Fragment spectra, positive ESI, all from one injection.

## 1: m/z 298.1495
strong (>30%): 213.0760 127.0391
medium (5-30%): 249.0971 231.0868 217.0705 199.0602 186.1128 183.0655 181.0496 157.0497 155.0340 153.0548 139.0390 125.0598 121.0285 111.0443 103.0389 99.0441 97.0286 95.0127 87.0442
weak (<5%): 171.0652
Small ions: 103.0389 C4H7O3+, 97.0286 C5H5O2+, 95.0127 C5H3O2+, 87.0442 C4H7O2+. RT 1.9 min.

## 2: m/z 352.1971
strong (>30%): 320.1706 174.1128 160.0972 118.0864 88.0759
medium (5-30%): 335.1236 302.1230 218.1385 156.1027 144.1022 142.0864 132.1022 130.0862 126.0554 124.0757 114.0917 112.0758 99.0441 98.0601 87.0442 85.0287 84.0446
Small ions: 174.1128 C8H16NO3+, 160.0972 C7H14NO3+, 156.1027 C8H14NO2+, 144.1022 C7H14NO2+, 142.0864 C7H12NO2+, 132.1022 C6H14NO2+, 126.0554 C6H8NO2+, 118.0864 C5H12NO2+, 114.0917 C6H12NO+, 112.0758 C6H10NO+, 99.0441 C5H7O2+, 98.0601 C5H8NO+, 88.0759 C4H10NO+, 87.0442 C4H7O2+, 85.0287 C4H5O2+, 84.0446 C4H6NO+. RT 1.9 min.

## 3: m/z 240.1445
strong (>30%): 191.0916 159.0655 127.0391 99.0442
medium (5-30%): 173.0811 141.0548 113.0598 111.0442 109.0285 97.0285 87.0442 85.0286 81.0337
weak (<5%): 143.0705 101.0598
No annotation. RT 1.9 min.

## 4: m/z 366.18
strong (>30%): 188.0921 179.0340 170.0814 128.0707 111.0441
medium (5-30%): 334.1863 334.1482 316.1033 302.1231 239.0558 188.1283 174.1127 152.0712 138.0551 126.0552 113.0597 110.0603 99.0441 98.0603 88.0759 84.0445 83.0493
Small ions: 174.1127 C8H16NO3+, 170.0814 C8H12NO3+, 152.0712 C8H10NO2+, 138.0551 C7H8NO2+, 128.0707 C6H10NO2+, 126.0552 C6H8NO2+, 111.0441 C6H7O2+, 110.0603 C6H8NO+, 99.0441 C5H7O2+, 98.0603 C5H8NO+, 88.0759 C4H10NO+, 84.0445 C4H6NO+, 83.0493 C5H7O+. RT 2.0 min.

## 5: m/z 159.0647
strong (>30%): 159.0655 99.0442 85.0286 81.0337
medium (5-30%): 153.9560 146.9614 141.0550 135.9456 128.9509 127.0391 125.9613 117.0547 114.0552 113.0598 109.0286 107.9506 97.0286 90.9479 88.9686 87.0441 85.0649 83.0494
Small ions: 141.0550 C7H9O3+, 127.0391 C6H7O3+, 117.0547 C5H9O3+, 114.0552 C5H8NO2+, 113.0598 C6H9O2+, 99.0442 C5H7O2+, 97.0286 C5H5O2+, 87.0441 C4H7O2+, 85.0649 C5H9O+, 85.0286 C4H5O2+, 83.0494 C5H7O+, 81.0337 C5H5O+. RT 2.0 min.

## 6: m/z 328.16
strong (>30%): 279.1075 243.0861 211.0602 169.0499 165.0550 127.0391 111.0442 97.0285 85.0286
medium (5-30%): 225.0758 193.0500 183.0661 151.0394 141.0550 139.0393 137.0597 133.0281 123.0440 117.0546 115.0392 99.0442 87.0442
Small ions: 141.0550 C7H9O3+, 139.0393 C7H7O3+, 127.0391 C6H7O3+, 117.0546 C5H9O3+, 115.0392 C5H7O3+, 111.0442 C6H7O2+, 99.0442 C5H7O2+, 97.0285 C5H5O2+, 87.0442 C4H7O2+, 85.0286 C4H5O2+. RT 2.0 min.

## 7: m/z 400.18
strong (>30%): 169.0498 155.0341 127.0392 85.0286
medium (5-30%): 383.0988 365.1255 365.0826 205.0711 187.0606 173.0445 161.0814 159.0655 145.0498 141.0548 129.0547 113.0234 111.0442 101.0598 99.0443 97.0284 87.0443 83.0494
Small ions: 141.0548 C7H9O3+, 129.0547 C6H9O3+, 127.0392 C6H7O3+, 113.0234 C5H5O3+, 111.0442 C6H7O2+, 101.0598 C5H9O2+, 99.0443 C5H7O2+, 97.0284 C5H5O2+, 87.0443 C4H7O2+, 85.0286 C4H5O2+, 83.0494 C5H7O+. RT 2.0 min.

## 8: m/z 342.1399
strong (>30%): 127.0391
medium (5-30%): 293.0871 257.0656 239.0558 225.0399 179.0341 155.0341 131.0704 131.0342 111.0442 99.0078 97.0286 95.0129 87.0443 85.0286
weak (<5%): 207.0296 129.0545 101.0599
Small ions: 131.0704 C6H11O3+, 131.0342 C5H7O4+, 127.0391 C6H7O3+, 111.0442 C6H7O2+, 99.0078 C4H3O3+, 97.0286 C5H5O2+, 95.0129 C5H3O2+, 87.0443 C4H7O2+, 85.0286 C4H5O2+. RT 2.0 min.

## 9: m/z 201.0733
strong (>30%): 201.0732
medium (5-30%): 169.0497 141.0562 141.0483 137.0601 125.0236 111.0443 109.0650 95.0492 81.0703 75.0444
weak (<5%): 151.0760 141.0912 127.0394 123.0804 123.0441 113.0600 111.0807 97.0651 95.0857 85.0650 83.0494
Small ions: 127.0394 C6H7O3+, 125.0236 C6H5O3+, 85.0650 C5H9O+, 75.0444 C3H7O2+. RT 2.1 min.

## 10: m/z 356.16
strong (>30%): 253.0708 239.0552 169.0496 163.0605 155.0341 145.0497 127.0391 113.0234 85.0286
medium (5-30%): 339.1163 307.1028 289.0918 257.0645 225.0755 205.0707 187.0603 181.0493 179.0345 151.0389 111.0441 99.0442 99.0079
Small ions: 163.0605 C6H11O5+, 127.0391 C6H7O3+, 113.0234 C5H5O3+, 111.0441 C6H7O2+, 99.0442 C5H7O2+, 99.0079 C4H3O3+, 85.0286 C4H5O2+. Commonly read as 163.0605 (hexose oxonium), though other structures fit. RT 2.2 min.

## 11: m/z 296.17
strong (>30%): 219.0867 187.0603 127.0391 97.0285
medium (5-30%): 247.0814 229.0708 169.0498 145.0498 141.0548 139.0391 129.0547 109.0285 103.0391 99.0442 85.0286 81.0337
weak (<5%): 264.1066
Small ions: 103.0391 C4H7O3+, 99.0442 C5H7O2+, 85.0286 C4H5O2+, 81.0337 C5H5O+. RT 2.2 min.

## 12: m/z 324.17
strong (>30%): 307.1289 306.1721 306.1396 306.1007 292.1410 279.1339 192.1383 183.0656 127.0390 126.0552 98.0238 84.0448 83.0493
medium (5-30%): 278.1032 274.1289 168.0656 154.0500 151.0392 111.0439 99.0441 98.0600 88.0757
Small ions: 126.0552 C6H8NO2+, 99.0441 C5H7O2+, 98.0238 C4H4NO2+, 88.0757 C4H10NO+, 84.0448 C4H6NO+, 83.0493 C5H7O+. Commonly read as 84.0448 (glutamate or glutamine fragment), though other structures fit. RT 2.3 min.

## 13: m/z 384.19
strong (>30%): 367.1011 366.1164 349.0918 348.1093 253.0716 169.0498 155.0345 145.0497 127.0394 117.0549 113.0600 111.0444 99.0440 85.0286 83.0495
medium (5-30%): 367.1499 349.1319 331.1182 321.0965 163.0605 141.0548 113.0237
Small ions: 155.0345 C7H7O4+, 141.0548 C7H9O3+, 127.0394 C6H7O3+, 117.0549 C5H9O3+, 113.0600 C6H9O2+, 113.0237 C5H5O3+, 111.0444 C6H7O2+, 99.0440 C5H7O2+, 85.0286 C4H5O2+, 83.0495 C5H7O+. RT 2.3 min.

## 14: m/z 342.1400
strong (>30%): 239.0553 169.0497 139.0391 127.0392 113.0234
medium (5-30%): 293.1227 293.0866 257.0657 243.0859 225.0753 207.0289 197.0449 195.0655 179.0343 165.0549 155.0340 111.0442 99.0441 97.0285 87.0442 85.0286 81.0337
Small ions: 139.0391 C7H7O3+, 127.0392 C6H7O3+, 113.0234 C5H5O3+, 111.0442 C6H7O2+, 99.0441 C5H7O2+, 97.0285 C5H5O2+, 87.0442 C4H7O2+, 85.0286 C4H5O2+, 81.0337 C5H5O+. RT 2.4 min.

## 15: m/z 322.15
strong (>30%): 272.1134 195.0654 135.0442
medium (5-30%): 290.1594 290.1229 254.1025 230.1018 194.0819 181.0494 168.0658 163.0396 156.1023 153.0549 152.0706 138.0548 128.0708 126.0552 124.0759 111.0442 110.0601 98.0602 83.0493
Small ions: 156.1023 C8H14NO2+, 128.0708 C6H10NO2+, 126.0552 C6H8NO2+, 124.0759 C7H10NO+, 111.0442 C6H7O2+, 110.0601 C6H8NO+, 98.0602 C5H8NO+, 83.0493 C5H7O+. RT 2.4 min.

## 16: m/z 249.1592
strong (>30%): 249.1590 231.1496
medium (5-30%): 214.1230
Unassigned. RT 2.4 min.

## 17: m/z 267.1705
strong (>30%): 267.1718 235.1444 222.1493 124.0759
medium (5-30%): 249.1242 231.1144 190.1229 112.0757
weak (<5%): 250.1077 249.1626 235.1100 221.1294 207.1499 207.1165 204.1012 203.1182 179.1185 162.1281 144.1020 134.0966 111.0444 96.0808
Small ions: 162.1281 C11H16N+, 144.1020 C7H14NO2+, 134.0966 C9H12N+, 124.0759 C7H10NO+, 112.0757 C6H10NO+, 111.0444 C6H7O2+, 96.0808 C6H10N+. RT 2.5 min.

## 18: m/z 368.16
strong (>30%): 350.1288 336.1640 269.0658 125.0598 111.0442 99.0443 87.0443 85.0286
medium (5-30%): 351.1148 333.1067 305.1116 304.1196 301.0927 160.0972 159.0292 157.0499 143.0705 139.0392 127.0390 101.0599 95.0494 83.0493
Small ions: 160.0972 C7H14NO3+, 159.0292 C6H7O5+, 143.0705 C7H11O3+, 139.0392 C7H7O3+, 127.0390 C6H7O3+, 125.0598 C7H9O2+, 111.0442 C6H7O2+, 101.0599 C5H9O2+, 99.0443 C5H7O2+, 95.0494 C6H7O+, 87.0443 C4H7O2+, 85.0286 C4H5O2+, 83.0493 C5H7O+. RT 2.5 min.

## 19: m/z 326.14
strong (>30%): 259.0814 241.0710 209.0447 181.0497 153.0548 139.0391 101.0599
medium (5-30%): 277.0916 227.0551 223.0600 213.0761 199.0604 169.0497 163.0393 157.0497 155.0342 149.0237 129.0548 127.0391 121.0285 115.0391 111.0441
Small ions: 155.0342 C7H7O4+, 153.0548 C8H9O3+, 139.0391 C7H7O3+, 129.0548 C6H9O3+, 127.0391 C6H7O3+, 115.0391 C5H7O3+, 111.0441 C6H7O2+, 101.0599 C5H9O2+. RT 2.5 min.

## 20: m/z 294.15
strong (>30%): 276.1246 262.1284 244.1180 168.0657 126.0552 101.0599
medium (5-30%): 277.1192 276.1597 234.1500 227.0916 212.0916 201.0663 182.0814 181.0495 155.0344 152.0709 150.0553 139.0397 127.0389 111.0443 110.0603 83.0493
Small ions: 111.0443 C6H7O2+, 110.0603 C6H8NO+, 101.0599 C5H9O2+, 83.0493 C5H7O+. RT 2.5 min.

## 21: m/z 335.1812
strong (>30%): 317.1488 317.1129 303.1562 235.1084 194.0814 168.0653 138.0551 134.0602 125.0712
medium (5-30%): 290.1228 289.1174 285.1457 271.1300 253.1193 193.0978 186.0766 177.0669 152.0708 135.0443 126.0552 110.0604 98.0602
Small ions: 126.0552 C6H8NO2+, 125.0712 C6H9N2O+, 110.0604 C6H8NO+, 98.0602 C5H8NO+. RT 2.5 min.

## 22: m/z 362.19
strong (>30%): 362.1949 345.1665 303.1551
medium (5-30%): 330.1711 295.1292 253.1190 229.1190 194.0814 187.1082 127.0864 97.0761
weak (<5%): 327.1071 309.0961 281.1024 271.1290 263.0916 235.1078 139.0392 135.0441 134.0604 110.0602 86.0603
Small ions: 139.0392 C7H7O3+, 110.0602 C6H8NO+, 97.0761 C5H9N2+, 86.0603 C4H8NO+. RT 2.5 min.

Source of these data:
Study organism: Coral reef
Setting: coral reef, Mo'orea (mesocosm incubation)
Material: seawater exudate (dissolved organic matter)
Project: IIN - Coral Reef Metabolites Moorea
